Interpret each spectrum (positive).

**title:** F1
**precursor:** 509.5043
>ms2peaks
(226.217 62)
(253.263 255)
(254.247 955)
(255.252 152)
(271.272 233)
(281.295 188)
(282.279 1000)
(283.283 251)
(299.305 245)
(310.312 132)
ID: Tentatively N-[2-(tetradecanoylamino)ethyl]hexadecanamide, CCCCCCCCCCCCCCCC(=O)NCCNC(=O)CCCCCCCCCCCCC or a related isomer (C32H64N2O2, [M+H]+). Class: Fatty Acyls. Elutes at 640 s.
Peak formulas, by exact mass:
- 226.217 C14H28NO+
- 253.263 C16H33N2+
- 254.247 C16H32NO+
- 271.272 C16H35N2O+
- 281.295 C18H37N2+
- 282.279 C18H36NO+
- 299.305 C18H39N2O+
- 310.312 C20H40NO+
Structure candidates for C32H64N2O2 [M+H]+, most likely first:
- 0.50 N-[2-(tetradecanoylamino)ethyl]hexadecanamide, CCCCCCCCCCCCCCCC(=O)NCCNC(=O)CCCCCCCCCCCCC
- 0.50 none of these

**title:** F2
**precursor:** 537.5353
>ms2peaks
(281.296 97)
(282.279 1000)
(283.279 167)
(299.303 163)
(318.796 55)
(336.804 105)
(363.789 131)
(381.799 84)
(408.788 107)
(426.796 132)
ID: Tentatively N-[2-(hexadecanoylamino)ethyl]hexadecanamide, CCCCCCCCCCCCCCCC(=O)NCCNC(=O)CCCCCCCCCCCCCCC or a related isomer (C34H68N2O2, [M+H]+). Class: Fatty Acyls. Elutes at 646 s.
Peak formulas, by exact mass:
- 281.296 C18H37N2+
- 282.279 C18H36NO+
- 299.303 C18H39N2O+
Structure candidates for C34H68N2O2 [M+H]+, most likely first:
- 0.65 N-[2-(hexadecanoylamino)ethyl]hexadecanamide, CCCCCCCCCCCCCCCC(=O)NCCNC(=O)CCCCCCCCCCCCCCC
- 0.35 none of these

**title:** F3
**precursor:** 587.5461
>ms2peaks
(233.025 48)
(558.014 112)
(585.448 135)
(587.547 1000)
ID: Likely inorganic or metal-containing ion. This scan alone may not settle the call. Elutes at 661 s.

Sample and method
Sample origin: Acinonyx jubatus
MS platform: maXis
This injection: material: feces; method: C18 UHPLC, maXis Q-TOF, positive mode; treatment: diet transition phase 3; extract: 50% methanol
Title: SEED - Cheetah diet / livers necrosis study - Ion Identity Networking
